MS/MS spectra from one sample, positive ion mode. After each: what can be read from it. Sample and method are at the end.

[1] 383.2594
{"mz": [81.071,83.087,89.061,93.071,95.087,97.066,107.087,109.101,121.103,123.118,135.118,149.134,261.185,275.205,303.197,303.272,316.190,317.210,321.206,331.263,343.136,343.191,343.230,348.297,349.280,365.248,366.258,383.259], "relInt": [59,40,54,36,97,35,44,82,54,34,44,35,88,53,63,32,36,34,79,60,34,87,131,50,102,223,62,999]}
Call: Low-mass fragments fit 109.101 C8H13+. RT 304 s.

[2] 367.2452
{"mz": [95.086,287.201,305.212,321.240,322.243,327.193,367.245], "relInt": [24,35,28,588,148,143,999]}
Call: Likely bempedoic acid, CC(C)(CCCCCC(O)CCCCCC(C)(C)C(=O)O)C(=O)O or a close isomer (C19H36O5, [M+Na]+). RT 305 s.
Peak formulas, by exact mass: 95.086 = C7H11+ | 321.240 = C18H34NaO3+ (loss of CH2O2) | 367.245 = C19H36NaO5+ precursor
Ranked candidates for C19H36O5 [M+Na]+: bempedoic acid, CC(C)(CCCCCC(O)CCCCCC(C)(C)C(=O)O)C(=O)O 0.82 | something else 0.18

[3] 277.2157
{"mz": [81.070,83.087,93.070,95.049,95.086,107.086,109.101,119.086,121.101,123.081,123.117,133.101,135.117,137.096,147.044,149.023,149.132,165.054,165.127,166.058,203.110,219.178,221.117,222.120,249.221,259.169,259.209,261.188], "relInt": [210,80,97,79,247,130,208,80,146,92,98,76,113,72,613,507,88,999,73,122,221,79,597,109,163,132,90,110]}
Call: Neutral losses: CO to 249.221. Low-mass fragments fit 149.132 C11H17+, 135.117 C10H15+, 133.101 C10H13+, 123.117 C9H15+, 121.101 C9H13+, 119.086 C9H11+, 109.101 C8H13+, 107.086 C8H11+, 95.086 C7H11+, 95.049 C6H7O+, 93.070 C7H9+, 81.070 C6H9+. RT 305 s.

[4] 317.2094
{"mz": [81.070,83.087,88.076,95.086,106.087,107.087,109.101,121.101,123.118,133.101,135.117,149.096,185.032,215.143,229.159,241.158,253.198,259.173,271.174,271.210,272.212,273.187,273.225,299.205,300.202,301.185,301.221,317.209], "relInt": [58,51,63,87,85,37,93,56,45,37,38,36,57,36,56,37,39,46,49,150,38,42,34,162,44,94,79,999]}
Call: Low-mass fragments fit 135.117 C10H15+, 133.101 C10H13+, 121.101 C9H13+, 109.101 C8H13+, 106.087 C4H12NO2+, 95.086 C7H11+, 88.076 C4H10NO+, 81.070 C6H9+. RT 307 s.

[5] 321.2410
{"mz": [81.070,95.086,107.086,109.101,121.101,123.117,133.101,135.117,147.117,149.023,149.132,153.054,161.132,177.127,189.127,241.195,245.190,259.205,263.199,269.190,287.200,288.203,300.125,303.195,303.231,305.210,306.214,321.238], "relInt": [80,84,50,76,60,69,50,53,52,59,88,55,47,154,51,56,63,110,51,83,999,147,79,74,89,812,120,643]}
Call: Candidate ion formulas, none certain: C20H33O3+ (82% of fragment height). Under C20H33O3+: fragment formulas: 305.210 C19H29O3+, 303.231 C20H31O2+, 287.200 C19H27O2+, 269.190 C19H25O+, 259.205 C18H27O+, 245.190 C17H25O+, 241.195 C18H25+, 189.127 C13H17O+, 177.127 C12H17O+, 161.132 C12H17+, 153.054 C8H9O3+, 149.132 C11H17+, 147.117 C11H15+, 135.117 C10H15+, 133.101 C10H13+, 123.117 C9H15+, 121.101 C9H13+, 109.101 C8H13+, 107.086 C8H11+, 95.086 C7H11+, 81.070 C6H9+. RT 308 s.

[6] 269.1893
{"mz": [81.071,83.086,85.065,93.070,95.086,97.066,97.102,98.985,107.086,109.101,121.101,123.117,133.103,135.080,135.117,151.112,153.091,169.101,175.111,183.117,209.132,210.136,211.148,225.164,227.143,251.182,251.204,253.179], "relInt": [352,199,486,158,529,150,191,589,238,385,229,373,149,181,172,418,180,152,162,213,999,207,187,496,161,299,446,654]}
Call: Neutral losses: C3H6 to 227.143. Low-mass fragments fit 169.101 C13H13+, 135.117 C10H15+, 123.117 C9H15+, 121.101 C9H13+, 109.101 C8H13+, 107.086 C8H11+, 97.102 C7H13+, 95.086 C7H11+, 93.070 C7H9+, 85.065 C5H9O+, 83.086 C6H11+. RT 308 s.

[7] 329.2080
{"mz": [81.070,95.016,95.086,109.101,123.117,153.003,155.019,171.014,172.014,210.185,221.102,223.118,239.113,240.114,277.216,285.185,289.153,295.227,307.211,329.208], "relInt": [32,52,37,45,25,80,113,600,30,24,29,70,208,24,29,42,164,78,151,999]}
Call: Low-mass fragments fit 109.101 C8H13+, 95.086 C7H11+, 81.070 C6H9+. RT 308 s.

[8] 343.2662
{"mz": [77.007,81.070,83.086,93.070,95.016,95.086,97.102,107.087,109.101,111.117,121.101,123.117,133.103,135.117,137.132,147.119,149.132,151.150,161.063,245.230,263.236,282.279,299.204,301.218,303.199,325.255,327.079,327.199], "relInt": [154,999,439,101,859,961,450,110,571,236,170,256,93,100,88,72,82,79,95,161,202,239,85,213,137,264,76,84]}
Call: Best ion formula, uncertain: C20H39O2S+. RT 309 s.
Peak formulas, by exact mass: 77.007 = C2H5OS+ | 81.070 = C6H9+ | 83.086 = C6H11+ | 93.070 = C7H9+ | 95.016 = C2H7O2S+ | 95.086 = C7H11+ | 97.102 = C7H13+ | 109.101 = C8H13+ | 111.117 = C8H15+ | 121.101 = C9H13+ | 123.117 = C9H15+ | 135.117 = C10H15+ | 137.132 = C10H17+ | 149.132 = C11H17+ (loss of C9H22O2S) | 161.063 = C7H13O2S+ (loss of C13H26) | 245.230 = C15H33S+ (loss of C5H6O2) | 263.236 = C18H31O+ (loss of C2H8OS) | 299.204 = C17H31O2S+ (loss of C3H8) | 325.255 = C20H37OS+ (loss of H2O)

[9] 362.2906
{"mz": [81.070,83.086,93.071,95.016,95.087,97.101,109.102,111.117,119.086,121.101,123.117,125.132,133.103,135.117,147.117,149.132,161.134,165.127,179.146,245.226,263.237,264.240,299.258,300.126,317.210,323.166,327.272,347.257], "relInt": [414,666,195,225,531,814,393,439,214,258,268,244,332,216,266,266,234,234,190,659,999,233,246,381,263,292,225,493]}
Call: Best ion formula, uncertain: C19H40NO5+. RT 309 s.
Peak formulas, by exact mass: 81.070 = C6H9+ | 83.086 = C6H11+ | 97.101 = C7H13+ | 109.102 = C8H13+ | 111.117 = C8H15+ | 119.086 = C9H11+ | 121.101 = C9H13+ | 123.117 = C9H15+ | 125.132 = C9H17+ | 135.117 = C10H15+ | 147.117 = C11H15+ | 149.132 = C11H17+ | 165.127 = C11H17O+ (loss of C8H23NO4) | 245.226 = C18H29+ (loss of CH11NO5) | 263.237 = C18H31O+ (loss of CH9NO4) | 299.258 = C18H35O3+ (loss of CH5NO2)

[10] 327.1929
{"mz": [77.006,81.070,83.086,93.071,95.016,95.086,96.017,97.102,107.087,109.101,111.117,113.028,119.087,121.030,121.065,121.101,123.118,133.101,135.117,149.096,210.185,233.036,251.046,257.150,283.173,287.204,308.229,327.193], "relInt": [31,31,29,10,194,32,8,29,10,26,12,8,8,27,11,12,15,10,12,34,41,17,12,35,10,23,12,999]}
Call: The ion is C19H28NaO3+. Another ion of the same compound would help confirm this. RT 309 s.

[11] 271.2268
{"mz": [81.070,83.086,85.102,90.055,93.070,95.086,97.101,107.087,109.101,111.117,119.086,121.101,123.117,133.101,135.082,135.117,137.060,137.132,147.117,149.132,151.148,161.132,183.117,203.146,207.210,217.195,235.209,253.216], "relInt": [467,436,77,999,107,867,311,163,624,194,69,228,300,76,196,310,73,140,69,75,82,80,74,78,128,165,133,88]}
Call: Likely formula C16H30O3 ([M+H]+, ion C16H31O3+). RT 309 s.
Peak formulas, by exact mass: 81.070 = C6H9+ (loss of C10H22O3) | 83.086 = C6H11+ (loss of C10H20O3) | 85.102 = C6H13+ (loss of C10H18O3) | 93.070 = C7H9+ (loss of C9H22O3) | 95.086 = C7H11+ (loss of C9H20O3) | 97.101 = C7H13+ (loss of C9H18O3) | 109.101 = C8H13+ (loss of C8H18O3) | 111.117 = C8H15+ (loss of C8H16O3) | 119.086 = C9H11+ (loss of C7H20O3) | 121.101 = C9H13+ (loss of C7H18O3) | 123.117 = C9H15+ (loss of C7H16O3) | 133.101 = C10H13+ (loss of C6H18O3) | 135.117 = C10H15+ (loss of C6H16O3) | 137.132 = C10H17+ (loss of C6H14O3) | 147.117 = C11H15+ (loss of C5H16O3) | 149.132 = C11H17+ (loss of C5H14O3) | 151.148 = C11H19+ (loss of C5H12O3) | 207.210 = C15H27+ (loss of CH2O2 + H2O) | 217.195 = C16H25+ (loss of 3 H2O) | 253.216 = C16H29O2+ (loss of H2O)

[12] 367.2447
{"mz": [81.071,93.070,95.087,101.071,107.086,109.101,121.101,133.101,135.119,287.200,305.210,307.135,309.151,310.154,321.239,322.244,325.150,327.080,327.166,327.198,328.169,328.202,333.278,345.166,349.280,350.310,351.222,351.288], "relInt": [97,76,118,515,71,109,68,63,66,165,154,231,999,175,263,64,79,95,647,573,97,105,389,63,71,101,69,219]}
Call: Neutral losses: CH2O2 to 321.239. Low-mass fragments fit 133.101 C10H13+, 121.101 C9H13+, 109.101 C8H13+, 107.086 C8H11+, 101.071 C4H9N2O+, 93.070 C7H9+. RT 311 s.

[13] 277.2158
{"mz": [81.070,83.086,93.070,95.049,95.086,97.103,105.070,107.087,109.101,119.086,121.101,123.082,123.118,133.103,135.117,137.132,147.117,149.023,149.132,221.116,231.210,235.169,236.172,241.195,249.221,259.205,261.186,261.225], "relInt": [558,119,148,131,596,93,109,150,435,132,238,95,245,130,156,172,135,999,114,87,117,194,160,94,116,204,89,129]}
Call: Neutral losses: H2O to 259.205, CO to 249.221, C3H6 to 235.169, CH2O2 to 231.210. Low-mass fragments fit 149.132 C11H17+, 147.117 C11H15+, 137.132 C10H17+, 135.117 C10H15+, 121.101 C9H13+, 119.086 C9H11+, 109.101 C8H13+, 105.070 C8H9+, 95.086 C7H11+, 95.049 C6H7O+, 93.070 C7H9+, 83.086 C6H11+, 81.070 C6H9+. RT 311 s.

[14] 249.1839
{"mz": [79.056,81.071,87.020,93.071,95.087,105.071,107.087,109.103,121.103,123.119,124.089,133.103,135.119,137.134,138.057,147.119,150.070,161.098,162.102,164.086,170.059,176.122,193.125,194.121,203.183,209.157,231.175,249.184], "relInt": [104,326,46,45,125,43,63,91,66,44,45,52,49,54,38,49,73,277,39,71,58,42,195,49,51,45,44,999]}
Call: Best ion formula, uncertain: C16H25O2+. RT 311 s.

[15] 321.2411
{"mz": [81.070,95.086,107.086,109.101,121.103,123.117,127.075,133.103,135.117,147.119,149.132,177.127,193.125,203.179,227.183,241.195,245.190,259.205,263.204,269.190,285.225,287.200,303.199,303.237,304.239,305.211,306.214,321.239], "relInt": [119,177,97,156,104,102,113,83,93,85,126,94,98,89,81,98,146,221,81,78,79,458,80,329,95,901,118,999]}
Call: Low-mass fragments fit 149.132 C11H17+, 135.117 C10H15+, 123.117 C9H15+, 109.101 C8H13+, 107.086 C8H11+, 95.086 C7H11+, 81.070 C6H9+. RT 313 s.

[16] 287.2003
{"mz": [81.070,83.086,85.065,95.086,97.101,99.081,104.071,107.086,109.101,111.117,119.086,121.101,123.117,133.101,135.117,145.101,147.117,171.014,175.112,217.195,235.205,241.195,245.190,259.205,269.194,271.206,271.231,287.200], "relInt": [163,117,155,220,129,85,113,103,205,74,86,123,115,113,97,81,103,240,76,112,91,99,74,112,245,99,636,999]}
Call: The ion is C19H27O2+. Another ion of the same compound would help confirm this. RT 314 s.
Peak formulas, by exact mass: 81.070 = C6H9+ | 83.086 = C6H11+ | 85.065 = C5H9O+ | 95.086 = C7H11+ (loss of C12H16O2) | 97.101 = C7H13+ (loss of C12H14O2) | 99.081 = C6H11O+ (loss of C13H16O) | 107.086 = C8H11+ (loss of C11H16O2) | 109.101 = C8H13+ (loss of C11H14O2) | 111.117 = C8H15+ (loss of C11H12O2) | 119.086 = C9H11+ (loss of C10H16O2) | 121.101 = C9H13+ (loss of C10H14O2) | 123.117 = C9H15+ (loss of C10H12O2) | 133.101 = C10H13+ (loss of C9H14O2) | 135.117 = C10H15+ (loss of C9H12O2) | 145.101 = C11H13+ (loss of C8H14O2) | 147.117 = C11H15+ (loss of C8H12O2) | 175.112 = C12H15O+ (loss of C7H12O) | 217.195 = C16H25+ (loss of C3H2O2) | 241.195 = C18H25+ (loss of CH2O2) | 245.190 = C17H25O+ (loss of C2H2O) | 259.205 = C18H27O+ (loss of CO) | 287.200 = C19H27O2+ precursor

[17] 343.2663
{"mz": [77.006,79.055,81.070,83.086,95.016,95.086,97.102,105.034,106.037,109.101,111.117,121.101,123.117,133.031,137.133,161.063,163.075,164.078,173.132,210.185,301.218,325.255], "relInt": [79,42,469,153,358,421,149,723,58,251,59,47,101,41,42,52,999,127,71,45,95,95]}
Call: Low-mass fragments fit 123.117 C9H15+, 111.117 C8H15+, 109.101 C8H13+, 97.102 C7H13+, 95.086 C7H11+, 83.086 C6H11+, 81.070 C6H9+. Candidate ion formulas, none certain: C20H39O2S+ (86% of fragment height). RT 315 s.

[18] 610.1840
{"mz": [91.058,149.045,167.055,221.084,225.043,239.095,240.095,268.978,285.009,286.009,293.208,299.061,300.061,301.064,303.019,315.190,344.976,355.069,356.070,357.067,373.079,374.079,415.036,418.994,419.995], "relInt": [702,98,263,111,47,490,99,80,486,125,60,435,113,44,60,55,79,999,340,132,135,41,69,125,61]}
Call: Likely siloxane background ion. RT 315 s.

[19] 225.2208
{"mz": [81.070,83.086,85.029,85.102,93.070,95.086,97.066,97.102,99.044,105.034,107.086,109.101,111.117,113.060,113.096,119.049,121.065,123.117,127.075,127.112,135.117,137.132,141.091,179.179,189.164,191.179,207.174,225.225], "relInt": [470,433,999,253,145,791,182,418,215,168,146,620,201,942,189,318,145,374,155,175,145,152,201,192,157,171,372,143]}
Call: Likely formula C15H28O ([M+H]+, ion C15H29O+). RT 317 s.
Peak formulas, by exact mass: 81.070 = C6H9+ (loss of C9H20O) | 83.086 = C6H11+ (loss of C9H18O) | 85.102 = C6H13+ (loss of C9H16O) | 93.070 = C7H9+ (loss of C8H20O) | 95.086 = C7H11+ (loss of C8H18O) | 97.102 = C7H13+ (loss of C8H16O) | 107.086 = C8H11+ (loss of C7H18O) | 109.101 = C8H13+ (loss of C7H16O) | 111.117 = C8H15+ (loss of C7H14O) | 113.096 = C7H13O+ (loss of C8H16) | 123.117 = C9H15+ (loss of C6H14O) | 127.112 = C8H15O+ (loss of C7H14) | 137.132 = C10H17+ (loss of C5H12O) | 179.179 = C13H23+ (loss of C2H6O) | 191.179 = C14H23+ (loss of CH6O)
Ranked candidates for C15H28O [M+H]+: Cyclopentadecanone, O=C1CCCCCCCCCCCCCC1 0.08 | Pentadec-8-en-2-one, CCCCCCC=CCCCCCC(C)=O 0.03 | something else 0.89

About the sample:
MS platform: Q Exactive
Study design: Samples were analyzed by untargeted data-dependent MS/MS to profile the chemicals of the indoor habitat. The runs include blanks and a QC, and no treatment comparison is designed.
Sample: run type: blank
Title: MS Human Habitat Group 4
Accession: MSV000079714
